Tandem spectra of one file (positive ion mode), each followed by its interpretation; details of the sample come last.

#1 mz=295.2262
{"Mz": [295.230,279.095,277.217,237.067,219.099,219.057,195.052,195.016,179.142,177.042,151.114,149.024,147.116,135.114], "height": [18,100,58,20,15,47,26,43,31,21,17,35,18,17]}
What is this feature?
Ion C18H31O3+, likely [M+H]+ of C18H30O3; structure open. Some main peaks are unassigned, so the spectrum may be mixed. Eluted at 573 s.

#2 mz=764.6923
{"Mz": [764.690,663.570,617.180,579.533,369.352,295.227,287.271,277.216,259.241,243.212,184.072,161.132,147.116,102.128], "height": [100,6,3,5,27,3,1,3,1,1,1,1,1,24], "annotation": ["precursor","C45H75O3+","","","C27H45+","C18H31O3+","","C18H29O2+","","","","","",""]}
What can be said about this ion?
Ion formula probably C51H90NO3+. Estimated probability 0.53. Eluted at 571 s.

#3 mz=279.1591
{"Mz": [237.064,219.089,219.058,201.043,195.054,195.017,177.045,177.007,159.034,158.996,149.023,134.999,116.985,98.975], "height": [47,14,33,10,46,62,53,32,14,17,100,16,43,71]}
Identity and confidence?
Ion C16H23O4+, likely [M+H]+ of C16H22O4; structure open. Some main peaks are unassigned, so the spectrum may be mixed. Eluted at 573 s.

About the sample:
Source: Mus musculus
Material: plasma
Treatment: maternal Western high-fat diet, no BPA
Time: 10 months
Study: Metabolomics Workbench ST000670 - GNPS - Exposure to high fat diets and bisphenol
